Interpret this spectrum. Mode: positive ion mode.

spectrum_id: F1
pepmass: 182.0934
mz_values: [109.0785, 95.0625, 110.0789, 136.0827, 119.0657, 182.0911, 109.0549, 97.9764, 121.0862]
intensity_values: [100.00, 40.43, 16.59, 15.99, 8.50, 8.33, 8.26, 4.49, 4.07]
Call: Composition C8H12N3O2+; not identified further. A better scan would help confirm this. Some main peaks are unassigned, so the spectrum may be mixed. Elutes at 0.2 min.

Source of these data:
Source given for the study: animalia
MS platform: maXis
Preparation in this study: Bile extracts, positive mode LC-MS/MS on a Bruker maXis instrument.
Material: bile
Method: positive mode LC-MS/MS, maXis
Project: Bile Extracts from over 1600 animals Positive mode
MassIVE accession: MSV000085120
